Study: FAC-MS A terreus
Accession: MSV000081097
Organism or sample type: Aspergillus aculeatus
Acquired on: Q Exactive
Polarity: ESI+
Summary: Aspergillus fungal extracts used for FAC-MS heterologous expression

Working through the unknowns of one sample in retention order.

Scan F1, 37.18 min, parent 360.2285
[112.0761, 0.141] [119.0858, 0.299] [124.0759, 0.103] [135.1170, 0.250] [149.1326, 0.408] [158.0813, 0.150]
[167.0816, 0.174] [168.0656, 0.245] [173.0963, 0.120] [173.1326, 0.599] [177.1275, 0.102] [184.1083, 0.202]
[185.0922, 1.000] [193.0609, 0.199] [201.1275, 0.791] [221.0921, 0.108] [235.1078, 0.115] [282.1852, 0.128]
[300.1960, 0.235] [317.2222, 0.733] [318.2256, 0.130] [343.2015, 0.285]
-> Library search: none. No formula scored well. Small ions: 173.1326 C13H17+, 119.0858 C9H11+, 112.0761 C6H10NO+.

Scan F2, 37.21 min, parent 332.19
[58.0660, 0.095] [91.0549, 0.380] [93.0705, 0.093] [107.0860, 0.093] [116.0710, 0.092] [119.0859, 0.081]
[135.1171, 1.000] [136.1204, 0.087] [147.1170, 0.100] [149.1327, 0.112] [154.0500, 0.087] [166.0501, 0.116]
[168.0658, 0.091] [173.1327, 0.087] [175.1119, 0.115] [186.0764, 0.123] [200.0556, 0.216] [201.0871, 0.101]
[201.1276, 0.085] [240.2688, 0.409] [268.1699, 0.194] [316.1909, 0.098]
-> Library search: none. No formula scored well. Small ions: 173.1327 C13H17+, 147.1170 C11H15+, 119.0859 C9H11+, 116.0710 C5H10NO2+, 107.0860 C8H11+, 93.0705 C7H9+, 91.0549 C7H7+, 58.0660 C3H8N+. Commonly read as 91.0549 (benzyl or tropylium), though other structures fit.

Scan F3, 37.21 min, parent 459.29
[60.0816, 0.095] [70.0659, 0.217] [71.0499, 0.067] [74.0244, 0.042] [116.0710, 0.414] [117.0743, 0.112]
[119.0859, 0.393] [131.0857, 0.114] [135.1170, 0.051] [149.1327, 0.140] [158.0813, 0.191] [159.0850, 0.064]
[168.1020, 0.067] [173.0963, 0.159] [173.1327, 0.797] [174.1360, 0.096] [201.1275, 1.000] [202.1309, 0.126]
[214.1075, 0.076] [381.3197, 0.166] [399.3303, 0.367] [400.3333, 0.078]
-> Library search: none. No formula scored well. Small ions: 173.1327 C13H17+, 131.0857 C10H11+, 119.0859 C9H11+, 116.0710 C5H10NO2+, 71.0499 C4H7O+, 70.0659 C4H8N+, 60.0816 C3H10N+. Commonly read as 70.0659 (proline immonium), though other structures fit.

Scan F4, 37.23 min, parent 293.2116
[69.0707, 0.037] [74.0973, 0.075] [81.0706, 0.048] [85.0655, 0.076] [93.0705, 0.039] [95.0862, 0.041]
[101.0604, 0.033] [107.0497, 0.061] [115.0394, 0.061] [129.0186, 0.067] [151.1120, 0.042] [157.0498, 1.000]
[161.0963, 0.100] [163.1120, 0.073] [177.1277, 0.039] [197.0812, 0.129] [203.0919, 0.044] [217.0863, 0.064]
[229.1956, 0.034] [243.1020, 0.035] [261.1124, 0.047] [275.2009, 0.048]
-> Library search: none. No formula scored well. Small ions: 115.0394 C5H7O3+, 107.0497 C7H7O+, 85.0655 C5H9O+, 74.0973 C4H12N+.

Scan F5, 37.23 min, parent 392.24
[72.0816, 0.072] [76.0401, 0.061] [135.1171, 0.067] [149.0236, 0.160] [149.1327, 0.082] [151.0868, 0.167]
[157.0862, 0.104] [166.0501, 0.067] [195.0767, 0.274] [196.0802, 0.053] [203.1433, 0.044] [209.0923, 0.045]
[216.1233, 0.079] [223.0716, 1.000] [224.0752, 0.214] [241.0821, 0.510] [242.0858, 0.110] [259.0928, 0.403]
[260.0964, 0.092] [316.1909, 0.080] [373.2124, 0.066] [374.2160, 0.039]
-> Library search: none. No formula scored well. Small ions: 76.0401 C2H6NO2+, 72.0816 C4H10N+.

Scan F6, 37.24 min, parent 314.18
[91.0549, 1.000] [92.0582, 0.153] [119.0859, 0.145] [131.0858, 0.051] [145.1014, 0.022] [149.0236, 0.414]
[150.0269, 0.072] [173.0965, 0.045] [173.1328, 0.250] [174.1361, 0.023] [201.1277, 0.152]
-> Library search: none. No formula scored well. Small ions: 119.0859 C9H11+, 91.0549 C7H7+. Commonly read as 91.0549 (benzyl or tropylium), though other structures fit.

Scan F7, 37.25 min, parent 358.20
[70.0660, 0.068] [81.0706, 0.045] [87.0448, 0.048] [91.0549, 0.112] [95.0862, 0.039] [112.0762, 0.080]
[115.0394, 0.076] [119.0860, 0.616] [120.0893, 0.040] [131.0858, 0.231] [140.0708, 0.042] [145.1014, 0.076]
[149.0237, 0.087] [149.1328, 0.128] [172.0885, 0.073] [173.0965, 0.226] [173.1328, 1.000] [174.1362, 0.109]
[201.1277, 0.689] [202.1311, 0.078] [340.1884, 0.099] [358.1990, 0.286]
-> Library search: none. No formula scored well. Small ions: 173.1328 C13H17+, 145.1014 C11H13+, 131.0858 C10H11+, 119.0860 C9H11+, 115.0394 C5H7O3+, 112.0762 C6H10NO+, 91.0549 C7H7+, 70.0660 C4H8N+.

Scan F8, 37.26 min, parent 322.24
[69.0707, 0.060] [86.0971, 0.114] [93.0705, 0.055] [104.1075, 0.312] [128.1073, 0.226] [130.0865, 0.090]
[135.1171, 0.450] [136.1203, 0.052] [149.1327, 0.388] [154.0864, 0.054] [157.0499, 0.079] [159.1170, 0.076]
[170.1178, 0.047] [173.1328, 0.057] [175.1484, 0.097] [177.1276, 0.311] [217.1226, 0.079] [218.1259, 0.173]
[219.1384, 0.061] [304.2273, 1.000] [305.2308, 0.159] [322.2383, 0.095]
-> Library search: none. No formula scored well. Small ions: 173.1328 C13H17+, 104.1075 C5H14NO+, 93.0705 C7H9+, 86.0971 C5H12N+, 69.0707 C5H9+. Commonly read as 104.1075 (choline), though other structures fit.

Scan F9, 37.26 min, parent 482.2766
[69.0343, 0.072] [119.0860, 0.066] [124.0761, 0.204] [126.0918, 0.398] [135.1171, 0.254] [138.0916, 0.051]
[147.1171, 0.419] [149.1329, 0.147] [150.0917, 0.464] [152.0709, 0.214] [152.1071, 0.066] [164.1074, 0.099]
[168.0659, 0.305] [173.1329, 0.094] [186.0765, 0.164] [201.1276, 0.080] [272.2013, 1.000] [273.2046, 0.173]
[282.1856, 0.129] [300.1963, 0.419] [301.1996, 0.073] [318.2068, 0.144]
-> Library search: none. No formula scored well. Small ions: 173.1329 C13H17+, 147.1171 C11H15+, 126.0918 C7H12NO+, 124.0761 C7H10NO+, 119.0860 C9H11+, 69.0343 C4H5O+.

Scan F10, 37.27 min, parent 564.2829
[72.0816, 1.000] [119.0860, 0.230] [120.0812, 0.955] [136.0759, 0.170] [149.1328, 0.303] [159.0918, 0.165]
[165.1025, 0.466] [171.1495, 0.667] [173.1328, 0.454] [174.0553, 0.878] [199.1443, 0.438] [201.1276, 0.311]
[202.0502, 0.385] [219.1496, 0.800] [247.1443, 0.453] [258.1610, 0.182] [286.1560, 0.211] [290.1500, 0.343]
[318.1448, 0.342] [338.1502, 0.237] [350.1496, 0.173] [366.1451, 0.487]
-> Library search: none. No formula scored well. Small ions: 173.1328 C13H17+, 159.0918 C10H11N2+, 120.0812 C8H10N+, 119.0860 C9H11+, 72.0816 C4H10N+. Commonly read as 159.0918 (tryptophan immonium), 120.0812 (phenylalanine immonium), though other structures fit.

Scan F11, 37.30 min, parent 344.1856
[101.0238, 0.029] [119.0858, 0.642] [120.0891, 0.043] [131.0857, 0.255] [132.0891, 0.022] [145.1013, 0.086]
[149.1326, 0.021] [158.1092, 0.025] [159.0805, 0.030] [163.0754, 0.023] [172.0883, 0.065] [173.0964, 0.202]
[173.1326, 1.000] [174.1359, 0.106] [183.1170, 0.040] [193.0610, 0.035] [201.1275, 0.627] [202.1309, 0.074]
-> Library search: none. No formula scored well. Small ions: 173.1326 C13H17+, 145.1013 C11H13+, 131.0857 C10H11+, 119.0858 C9H11+.

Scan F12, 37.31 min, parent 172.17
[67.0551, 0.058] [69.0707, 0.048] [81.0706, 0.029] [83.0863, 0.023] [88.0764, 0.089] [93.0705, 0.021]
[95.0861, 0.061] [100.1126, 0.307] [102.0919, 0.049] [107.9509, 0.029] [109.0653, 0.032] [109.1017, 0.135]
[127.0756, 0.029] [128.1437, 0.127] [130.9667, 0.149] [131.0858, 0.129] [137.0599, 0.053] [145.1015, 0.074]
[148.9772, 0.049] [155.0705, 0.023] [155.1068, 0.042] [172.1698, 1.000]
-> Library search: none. No formula scored well. Small ions: 128.1437 C8H18N+, 102.0919 C5H12NO+, 100.1126 C6H14N+, 88.0764 C4H10NO+, 83.0863 C6H11+, 69.0707 C5H9+.

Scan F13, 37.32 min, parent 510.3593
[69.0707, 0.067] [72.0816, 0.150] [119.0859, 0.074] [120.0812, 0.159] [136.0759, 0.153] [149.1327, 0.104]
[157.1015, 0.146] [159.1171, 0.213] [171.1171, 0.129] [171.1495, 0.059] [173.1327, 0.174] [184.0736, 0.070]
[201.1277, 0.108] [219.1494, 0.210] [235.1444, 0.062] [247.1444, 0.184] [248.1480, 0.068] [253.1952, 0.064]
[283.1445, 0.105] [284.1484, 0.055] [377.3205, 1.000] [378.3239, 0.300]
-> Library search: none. No formula scored well. Small ions: 173.1327 C13H17+, 171.1171 C13H15+, 159.1171 C12H15+, 157.1015 C12H13+, 120.0812 C8H10N+, 119.0859 C9H11+, 72.0816 C4H10N+, 69.0707 C5H9+. Commonly read as 120.0812 (phenylalanine immonium), though other structures fit.

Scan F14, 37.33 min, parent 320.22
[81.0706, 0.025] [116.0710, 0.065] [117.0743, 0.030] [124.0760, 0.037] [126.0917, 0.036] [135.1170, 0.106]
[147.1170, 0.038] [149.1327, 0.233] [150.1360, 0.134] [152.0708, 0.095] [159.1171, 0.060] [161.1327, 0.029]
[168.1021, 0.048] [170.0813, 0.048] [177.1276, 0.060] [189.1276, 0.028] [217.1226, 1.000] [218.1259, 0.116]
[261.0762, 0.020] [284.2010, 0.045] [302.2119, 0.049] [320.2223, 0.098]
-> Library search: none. No formula scored well. Small ions: 116.0710 C5H10NO2+.

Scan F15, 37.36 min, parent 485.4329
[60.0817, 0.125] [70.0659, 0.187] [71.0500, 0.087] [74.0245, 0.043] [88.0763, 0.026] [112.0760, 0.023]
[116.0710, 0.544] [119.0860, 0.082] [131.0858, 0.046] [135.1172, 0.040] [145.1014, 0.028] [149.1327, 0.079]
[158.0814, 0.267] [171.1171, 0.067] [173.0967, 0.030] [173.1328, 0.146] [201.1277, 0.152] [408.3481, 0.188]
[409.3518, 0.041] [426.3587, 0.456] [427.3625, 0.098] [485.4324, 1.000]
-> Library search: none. No formula scored well. Small ions: 173.1328 C13H17+, 171.1171 C13H15+, 145.1014 C11H13+, 131.0858 C10H11+, 119.0860 C9H11+, 116.0710 C5H10NO2+, 74.0245 C2H4NO2+, 71.0500 C4H7O+, 70.0659 C4H8N+, 60.0817 C3H10N+. Commonly read as 70.0659 (proline immonium), though other structures fit.

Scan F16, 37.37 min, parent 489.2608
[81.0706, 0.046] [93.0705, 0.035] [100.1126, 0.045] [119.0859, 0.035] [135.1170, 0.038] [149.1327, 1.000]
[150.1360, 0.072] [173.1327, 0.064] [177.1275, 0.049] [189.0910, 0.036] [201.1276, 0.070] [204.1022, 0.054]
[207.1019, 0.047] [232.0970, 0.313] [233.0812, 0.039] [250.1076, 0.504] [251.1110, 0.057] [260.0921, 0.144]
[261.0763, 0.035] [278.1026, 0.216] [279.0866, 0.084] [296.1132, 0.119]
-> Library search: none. No formula scored well. Small ions: 173.1327 C13H17+.

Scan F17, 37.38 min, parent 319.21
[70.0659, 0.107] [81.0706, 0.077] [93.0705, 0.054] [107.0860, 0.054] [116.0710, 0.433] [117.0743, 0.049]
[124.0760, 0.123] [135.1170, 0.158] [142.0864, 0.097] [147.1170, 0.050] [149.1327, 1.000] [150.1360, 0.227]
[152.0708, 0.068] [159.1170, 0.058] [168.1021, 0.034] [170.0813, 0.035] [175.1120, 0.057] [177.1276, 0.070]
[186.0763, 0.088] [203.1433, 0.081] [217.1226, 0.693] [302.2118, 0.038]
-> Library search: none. No formula scored well. Small ions: 159.1170 C12H15+, 147.1170 C11H15+, 124.0760 C7H10NO+, 116.0710 C5H10NO2+, 107.0860 C8H11+, 93.0705 C7H9+, 81.0706 C6H9+, 70.0659 C4H8N+.

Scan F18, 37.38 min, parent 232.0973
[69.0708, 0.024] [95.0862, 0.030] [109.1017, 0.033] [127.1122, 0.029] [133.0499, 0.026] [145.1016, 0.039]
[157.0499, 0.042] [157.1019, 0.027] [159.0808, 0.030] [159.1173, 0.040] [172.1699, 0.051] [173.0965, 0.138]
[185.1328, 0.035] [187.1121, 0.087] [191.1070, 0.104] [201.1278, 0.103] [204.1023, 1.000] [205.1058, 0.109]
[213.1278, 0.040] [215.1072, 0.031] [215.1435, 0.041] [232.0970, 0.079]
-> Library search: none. No formula scored well.

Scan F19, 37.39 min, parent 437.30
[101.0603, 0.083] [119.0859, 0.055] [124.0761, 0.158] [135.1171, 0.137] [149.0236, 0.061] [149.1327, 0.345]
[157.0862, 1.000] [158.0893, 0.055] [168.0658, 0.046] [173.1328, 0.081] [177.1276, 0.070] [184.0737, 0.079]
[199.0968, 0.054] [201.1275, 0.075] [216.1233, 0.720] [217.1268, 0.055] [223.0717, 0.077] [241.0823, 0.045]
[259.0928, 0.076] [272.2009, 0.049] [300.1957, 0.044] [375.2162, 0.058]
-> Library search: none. No formula scored well. Small ions: 173.1328 C13H17+, 124.0761 C7H10NO+, 119.0859 C9H11+, 101.0603 C5H9O2+.

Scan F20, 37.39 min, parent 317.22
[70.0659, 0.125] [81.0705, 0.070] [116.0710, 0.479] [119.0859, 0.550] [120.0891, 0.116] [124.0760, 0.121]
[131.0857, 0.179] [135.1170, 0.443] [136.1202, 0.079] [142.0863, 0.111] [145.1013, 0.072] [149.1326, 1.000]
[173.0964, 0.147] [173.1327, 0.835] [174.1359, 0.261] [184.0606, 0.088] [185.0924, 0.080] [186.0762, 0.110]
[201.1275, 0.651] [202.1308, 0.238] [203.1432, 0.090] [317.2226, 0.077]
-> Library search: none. No formula scored well. Small ions: 119.0859 C9H11+, 116.0710 C5H10NO2+, 81.0705 C6H9+, 70.0659 C4H8N+.

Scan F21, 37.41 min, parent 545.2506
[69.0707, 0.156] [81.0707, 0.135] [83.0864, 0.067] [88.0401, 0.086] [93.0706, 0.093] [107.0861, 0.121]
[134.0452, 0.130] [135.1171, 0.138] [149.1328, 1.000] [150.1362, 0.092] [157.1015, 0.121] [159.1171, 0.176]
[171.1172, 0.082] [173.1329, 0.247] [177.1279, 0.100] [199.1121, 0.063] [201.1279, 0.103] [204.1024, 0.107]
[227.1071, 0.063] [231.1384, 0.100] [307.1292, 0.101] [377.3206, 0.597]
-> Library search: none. No formula scored well. Small ions: 173.1329 C13H17+, 171.1172 C13H15+, 159.1171 C12H15+, 157.1015 C12H13+, 107.0861 C8H11+, 93.0706 C7H9+, 88.0401 C3H6NO2+, 83.0864 C6H11+, 81.0707 C6H9+, 69.0707 C5H9+.

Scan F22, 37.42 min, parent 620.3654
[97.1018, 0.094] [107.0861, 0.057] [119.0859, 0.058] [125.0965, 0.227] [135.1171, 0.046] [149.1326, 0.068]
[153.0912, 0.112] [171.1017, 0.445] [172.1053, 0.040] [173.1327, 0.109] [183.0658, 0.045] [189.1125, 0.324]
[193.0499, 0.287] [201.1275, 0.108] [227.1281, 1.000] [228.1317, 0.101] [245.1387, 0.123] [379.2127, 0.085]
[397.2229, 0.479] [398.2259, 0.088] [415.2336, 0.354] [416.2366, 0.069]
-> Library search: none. No formula scored well. Small ions: 173.1327 C13H17+, 125.0965 C8H13O+, 119.0859 C9H11+, 107.0861 C8H11+, 97.1018 C7H13+.
